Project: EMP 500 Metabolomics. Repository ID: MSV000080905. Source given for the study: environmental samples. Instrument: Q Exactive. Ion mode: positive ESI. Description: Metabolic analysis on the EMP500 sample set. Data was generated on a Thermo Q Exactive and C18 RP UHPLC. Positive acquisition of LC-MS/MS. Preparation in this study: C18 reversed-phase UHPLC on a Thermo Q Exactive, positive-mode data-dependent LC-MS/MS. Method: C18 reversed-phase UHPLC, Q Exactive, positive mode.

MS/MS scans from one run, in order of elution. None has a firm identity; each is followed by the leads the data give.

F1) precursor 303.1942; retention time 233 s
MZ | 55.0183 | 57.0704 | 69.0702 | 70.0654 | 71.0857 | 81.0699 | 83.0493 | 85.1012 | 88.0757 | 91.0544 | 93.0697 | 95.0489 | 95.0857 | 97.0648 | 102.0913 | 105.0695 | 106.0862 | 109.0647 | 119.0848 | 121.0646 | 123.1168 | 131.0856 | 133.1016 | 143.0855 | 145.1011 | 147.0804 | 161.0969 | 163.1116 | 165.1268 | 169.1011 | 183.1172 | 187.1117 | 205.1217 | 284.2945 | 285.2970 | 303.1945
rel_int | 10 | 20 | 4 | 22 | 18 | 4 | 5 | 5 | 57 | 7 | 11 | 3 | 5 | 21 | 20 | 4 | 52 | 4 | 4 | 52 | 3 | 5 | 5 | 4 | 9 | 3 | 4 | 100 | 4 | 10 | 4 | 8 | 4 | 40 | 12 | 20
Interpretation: Small ions: 169.1011 C13H13+, 163.1116 C11H15O+, 145.1011 C11H13+, 121.0646 C8H9O+, 102.0913 C5H12NO+, 97.0648 C6H9O+, 93.0697 C7H9+, 91.0544 C7H7+, 88.0757 C4H10NO+, 85.1012 C6H13+, 71.0857 C5H11+, 70.0654 C4H8N+, 57.0704 C4H9+, 55.0183 C3H3O+. Commonly read as 70.0654 (proline immonium), though other structures fit.

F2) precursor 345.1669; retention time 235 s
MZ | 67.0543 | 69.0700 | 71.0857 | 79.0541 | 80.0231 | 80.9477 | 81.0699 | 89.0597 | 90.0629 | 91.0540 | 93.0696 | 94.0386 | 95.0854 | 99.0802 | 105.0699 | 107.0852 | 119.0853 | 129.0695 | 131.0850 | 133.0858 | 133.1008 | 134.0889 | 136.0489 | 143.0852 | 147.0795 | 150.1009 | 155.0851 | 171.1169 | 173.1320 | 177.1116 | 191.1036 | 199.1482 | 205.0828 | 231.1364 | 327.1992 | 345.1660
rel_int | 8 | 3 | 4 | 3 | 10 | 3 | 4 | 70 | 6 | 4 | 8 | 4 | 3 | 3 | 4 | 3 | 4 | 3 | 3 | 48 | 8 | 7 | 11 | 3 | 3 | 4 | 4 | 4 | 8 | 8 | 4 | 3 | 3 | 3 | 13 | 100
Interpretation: Ion formula probably C18H26NaO5+. A better scan would help confirm this. (p = 0.71).
Peaks:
m/z 67.0543 C5H7+
m/z 71.0857 C5H11+
m/z 79.0541 C6H7+
m/z 81.0699 C6H9+
m/z 91.0540 C7H7+
m/z 93.0696 C7H9+
m/z 99.0802 C6H11O+
m/z 105.0699 C8H9+
m/z 107.0852 C8H11+
m/z 119.0853 C9H11+
m/z 131.0850 C10H11+
m/z 133.1008 C10H13+
m/z 143.0852 C11H11+
m/z 147.0795 C10H11O+
m/z 155.0851 C12H11+
m/z 171.1169 C13H15+
m/z 173.1320 C13H17+
m/z 191.1036 C10H16NaO2+
m/z 205.0828 C10H14NaO3+
m/z 345.1660 C18H26NaO5+ (precursor)

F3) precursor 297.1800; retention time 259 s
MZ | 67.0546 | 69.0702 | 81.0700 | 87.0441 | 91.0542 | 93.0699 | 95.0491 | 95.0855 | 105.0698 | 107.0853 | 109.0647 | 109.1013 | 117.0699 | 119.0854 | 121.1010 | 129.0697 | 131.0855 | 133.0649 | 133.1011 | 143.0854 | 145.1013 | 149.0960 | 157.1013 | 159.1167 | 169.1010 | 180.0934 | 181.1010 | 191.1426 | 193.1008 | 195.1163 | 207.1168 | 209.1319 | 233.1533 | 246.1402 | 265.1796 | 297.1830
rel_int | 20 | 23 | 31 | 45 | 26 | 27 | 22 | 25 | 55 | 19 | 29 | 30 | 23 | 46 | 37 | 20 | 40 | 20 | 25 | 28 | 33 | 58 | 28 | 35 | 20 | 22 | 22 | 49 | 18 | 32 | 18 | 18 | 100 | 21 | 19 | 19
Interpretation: Possibly a dimer of the ion at 149.0960. Small ions: 159.1167 C12H15+, 149.0960 C10H13O+, 145.1013 C11H13+, 133.1011 C10H13+, 131.0855 C10H11+, 121.1010 C9H13+, 119.0854 C9H11+, 117.0699 C9H9+, 109.1013 C8H13+, 109.0647 C7H9O+, 107.0853 C8H11+, 105.0698 C8H9+, 95.0855 C7H11+, 95.0491 C6H7O+, 93.0699 C7H9+, 91.0542 C7H7+, 87.0441 C4H7O2+, 81.0700 C6H9+, 69.0702 C5H9+, 67.0546 C5H7+. Commonly read as 91.0542 (benzyl or tropylium), though other structures fit.

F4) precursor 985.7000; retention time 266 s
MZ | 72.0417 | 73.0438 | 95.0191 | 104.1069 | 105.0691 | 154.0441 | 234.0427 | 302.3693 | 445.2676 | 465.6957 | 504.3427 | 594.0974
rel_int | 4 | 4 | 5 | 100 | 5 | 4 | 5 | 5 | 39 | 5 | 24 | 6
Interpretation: Ion formula probably C48H104N2NaO12P2+. (p = 0.84).
Peaks:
m/z 104.1069 C5H14NO+
m/z 105.0691 C8H9+

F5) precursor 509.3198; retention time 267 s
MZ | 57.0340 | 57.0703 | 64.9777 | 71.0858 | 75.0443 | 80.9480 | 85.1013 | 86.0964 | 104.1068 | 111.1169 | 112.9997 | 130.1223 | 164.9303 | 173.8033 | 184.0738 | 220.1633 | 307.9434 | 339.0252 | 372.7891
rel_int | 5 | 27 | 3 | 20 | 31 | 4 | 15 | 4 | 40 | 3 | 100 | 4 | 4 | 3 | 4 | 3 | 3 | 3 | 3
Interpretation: Small ions: 104.1068 C5H14NO+, 85.1013 C6H13+, 75.0443 C3H7O2+, 71.0858 C5H11+, 57.0703 C4H9+. Commonly read as 104.1068 (choline), though other structures fit.

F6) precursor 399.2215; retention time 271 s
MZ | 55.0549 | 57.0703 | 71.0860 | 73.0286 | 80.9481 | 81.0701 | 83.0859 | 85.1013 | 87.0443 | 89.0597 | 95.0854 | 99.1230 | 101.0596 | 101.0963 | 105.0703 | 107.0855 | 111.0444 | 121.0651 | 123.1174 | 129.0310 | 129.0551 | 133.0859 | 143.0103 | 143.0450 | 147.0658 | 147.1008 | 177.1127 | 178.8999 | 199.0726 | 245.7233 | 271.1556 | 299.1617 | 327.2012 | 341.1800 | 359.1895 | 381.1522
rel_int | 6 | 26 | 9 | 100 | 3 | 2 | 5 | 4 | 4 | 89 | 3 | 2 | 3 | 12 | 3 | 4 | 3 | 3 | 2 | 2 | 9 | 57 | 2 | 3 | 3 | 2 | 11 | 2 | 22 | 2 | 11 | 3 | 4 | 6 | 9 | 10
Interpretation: Likely formula C17H34O10 ([M+H]+, ion C17H35O10+). (p = 0.89).
Candidates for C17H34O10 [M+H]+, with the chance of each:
0.17 O=COCCOCCOCCOCCOCCOCCOCCOCCO (in silico)
0.15 O=C(O)CCOCCOCCOCCOCCOCCOCCOCCO
0.68 not listed
Peaks:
m/z 55.0549 C4H7+
m/z 57.0703 C4H9+
m/z 71.0860 C5H11+
m/z 73.0286 C3H5O2+
m/z 83.0859 C6H11+
m/z 89.0597 C4H9O2+
m/z 101.0963 C6H13O+
m/z 129.0551 C6H9O3+
m/z 133.0859 C6H13O3+
m/z 177.1127 C8H17O4+
m/z 327.2012 C14H31O8+
m/z 341.1800 C14H29O9+
m/z 359.1895 C14H31O10+

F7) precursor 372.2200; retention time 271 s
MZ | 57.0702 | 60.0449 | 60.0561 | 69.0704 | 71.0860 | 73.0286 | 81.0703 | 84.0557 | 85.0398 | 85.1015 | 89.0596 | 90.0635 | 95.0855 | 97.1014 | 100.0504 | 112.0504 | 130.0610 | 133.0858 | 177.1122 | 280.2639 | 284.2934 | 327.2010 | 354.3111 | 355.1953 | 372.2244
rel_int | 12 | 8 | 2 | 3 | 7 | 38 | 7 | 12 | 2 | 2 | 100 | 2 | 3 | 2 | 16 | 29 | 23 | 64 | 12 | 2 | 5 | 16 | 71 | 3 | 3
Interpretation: Small ions: 133.0858 C6H13O3+, 112.0504 C4H6N3O+, 100.0504 C3H6N3O+, 89.0596 C4H9O2+, 84.0557 C3H6N3+, 81.0703 C6H9+, 73.0286 C3H5O2+, 71.0860 C5H11+, 60.0449 C2H6NO+, 57.0702 C4H9+. Commonly read as 133.0858 (polyethylene glycol unit), 89.0596 (polyethylene glycol unit), though other structures fit.

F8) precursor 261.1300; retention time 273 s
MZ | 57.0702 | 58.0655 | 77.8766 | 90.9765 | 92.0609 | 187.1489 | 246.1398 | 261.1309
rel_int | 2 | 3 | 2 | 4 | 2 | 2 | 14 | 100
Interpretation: Ion formula C10H22NaO6+; adduct and structure open. This ion alone may not settle the call.

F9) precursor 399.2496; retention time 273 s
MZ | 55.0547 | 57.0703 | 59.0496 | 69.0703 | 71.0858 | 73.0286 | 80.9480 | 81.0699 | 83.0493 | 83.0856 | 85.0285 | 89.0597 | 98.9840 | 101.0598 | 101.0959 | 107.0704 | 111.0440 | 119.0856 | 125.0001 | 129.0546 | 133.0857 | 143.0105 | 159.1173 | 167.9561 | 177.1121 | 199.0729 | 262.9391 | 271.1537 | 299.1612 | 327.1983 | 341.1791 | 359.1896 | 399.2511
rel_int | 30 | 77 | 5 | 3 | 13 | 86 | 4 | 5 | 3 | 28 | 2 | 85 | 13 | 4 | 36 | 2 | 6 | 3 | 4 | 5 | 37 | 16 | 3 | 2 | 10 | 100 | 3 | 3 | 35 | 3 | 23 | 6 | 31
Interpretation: Likely Tri(butoxyethyl)phosphate, CCCCOCCOP(=O)(OCCOCCCC)OCCOCCCC (C18H39O7P, [M+H]+). (p = 0.86).
Candidates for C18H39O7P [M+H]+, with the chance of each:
0.86 Tri(butoxyethyl)phosphate, CCCCOCCOP(=O)(OCCOCCCC)OCCOCCCC
0.14 not listed
Peaks:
m/z 55.0547 C4H7+
m/z 57.0703 C4H9+ (piece *CCCC)
m/z 59.0496 C3H7O+
m/z 71.0858 C5H11+
m/z 73.0286 C3H5O2+
m/z 81.0699 C6H9+
m/z 83.0856 C6H11+
m/z 89.0597 C4H9O2+
m/z 98.9840 H4O4P+
m/z 101.0598 C5H9O2+
m/z 101.0959 C6H13O+ (piece *CCOCCCC)
m/z 111.0440 C6H7O2+
m/z 129.0546 C6H9O3+
m/z 133.0857 C6H13O3+
m/z 143.0105 C2H8O5P+
m/z 177.1121 C8H17O4+
m/z 199.0729 C6H16O5P+
m/z 299.1612 C12H28O6P+ (piece *OP(=O)(OCCOCCCC)OCCOCCCC)
m/z 399.2511 C18H40O7P+ (precursor)

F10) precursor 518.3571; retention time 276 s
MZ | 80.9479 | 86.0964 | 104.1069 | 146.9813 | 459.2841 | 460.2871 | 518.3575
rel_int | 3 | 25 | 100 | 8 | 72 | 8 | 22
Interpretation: Probably LPC O-17:0, C25H54NO6P, as [M+Na]+. (p = 0.74).
Peaks:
m/z 86.0964 C5H12N+
m/z 104.1069 C5H14NO+
m/z 146.9813 C2H5NaO4P+
m/z 459.2841 C22H45NaO6P+
m/z 518.3575 C25H54NNaO6P+ (precursor)

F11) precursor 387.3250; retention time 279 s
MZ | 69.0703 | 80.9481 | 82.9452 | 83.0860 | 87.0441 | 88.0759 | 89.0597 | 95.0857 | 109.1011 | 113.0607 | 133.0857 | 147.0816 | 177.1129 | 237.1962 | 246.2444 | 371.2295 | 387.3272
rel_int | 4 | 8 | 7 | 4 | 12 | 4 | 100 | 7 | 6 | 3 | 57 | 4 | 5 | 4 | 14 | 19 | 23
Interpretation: Small ions: 133.0857 C6H13O3+, 109.1011 C8H13+, 95.0857 C7H11+, 89.0597 C4H9O2+, 87.0441 C4H7O2+. Commonly read as 133.0857 (polyethylene glycol unit), 89.0597 (polyethylene glycol unit), though other structures fit.

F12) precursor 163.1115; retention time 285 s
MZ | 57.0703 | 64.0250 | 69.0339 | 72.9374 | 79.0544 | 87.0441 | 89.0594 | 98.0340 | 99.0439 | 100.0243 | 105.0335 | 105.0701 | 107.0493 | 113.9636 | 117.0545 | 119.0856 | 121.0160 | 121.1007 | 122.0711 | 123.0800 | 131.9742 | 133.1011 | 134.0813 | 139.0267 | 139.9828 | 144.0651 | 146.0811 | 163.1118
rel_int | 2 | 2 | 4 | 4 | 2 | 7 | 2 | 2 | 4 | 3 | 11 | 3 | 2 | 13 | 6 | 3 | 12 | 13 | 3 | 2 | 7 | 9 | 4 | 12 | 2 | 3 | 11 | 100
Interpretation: Ion formula C11H15O+; adduct and structure open.

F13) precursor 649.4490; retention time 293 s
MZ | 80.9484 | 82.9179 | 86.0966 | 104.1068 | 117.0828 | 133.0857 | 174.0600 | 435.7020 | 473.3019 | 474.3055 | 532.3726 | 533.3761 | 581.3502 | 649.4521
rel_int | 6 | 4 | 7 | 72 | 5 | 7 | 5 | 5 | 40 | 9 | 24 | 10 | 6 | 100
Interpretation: Small ions: 104.1068 C5H14NO+, 86.0966 C5H12N+. Commonly read as 104.1068 (choline), though other structures fit.

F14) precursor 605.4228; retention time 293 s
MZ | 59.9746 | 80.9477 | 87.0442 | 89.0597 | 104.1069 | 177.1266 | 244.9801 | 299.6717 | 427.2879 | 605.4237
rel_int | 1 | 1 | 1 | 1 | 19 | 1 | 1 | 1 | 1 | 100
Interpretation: Ion formula C30H62NaO10+; adduct and structure open. This ion alone may not settle the call.

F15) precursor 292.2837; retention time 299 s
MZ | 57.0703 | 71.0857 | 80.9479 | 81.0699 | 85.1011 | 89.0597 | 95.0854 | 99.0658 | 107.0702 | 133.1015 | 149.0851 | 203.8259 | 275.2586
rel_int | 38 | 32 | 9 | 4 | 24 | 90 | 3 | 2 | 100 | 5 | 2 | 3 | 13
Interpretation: [M+NH4]+ of C16H34O3; a weak lead is 2-(2-dodecoxyethoxy)ethanol, CCCCCCCCCCCCOCCOCCO or something close to it. (p = 0.57).
Candidates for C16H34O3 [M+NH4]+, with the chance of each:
0.57 2-(2-dodecoxyethoxy)ethanol, CCCCCCCCCCCCOCCOCCO
0.43 not listed
Peaks:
m/z 57.0703 C4H9+
m/z 71.0857 C5H11+
m/z 85.1011 C6H13+
m/z 107.0702 C4H11O3+
m/z 275.2586 C16H35O3+

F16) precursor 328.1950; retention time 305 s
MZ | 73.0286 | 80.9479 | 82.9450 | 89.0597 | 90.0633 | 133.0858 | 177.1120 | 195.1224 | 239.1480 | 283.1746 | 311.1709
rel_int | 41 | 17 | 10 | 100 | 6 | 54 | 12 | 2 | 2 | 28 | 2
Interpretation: Likely O=COCCOCCOCCOCCOCCOCCO (C13H26O8, [M+NH4]+). (p = 0.75).
Candidates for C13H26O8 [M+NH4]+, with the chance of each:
0.75 O=COCCOCCOCCOCCOCCOCCO
0.25 not listed
Peaks:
m/z 73.0286 C3H5O2+
m/z 89.0597 C4H9O2+ (piece *CCOCCO)
m/z 133.0858 C6H13O3+ (piece *CCOCCOCCO)
m/z 177.1120 C8H17O4+ (piece *CCOCCOCCOCCO)
m/z 283.1746 C12H27O7+
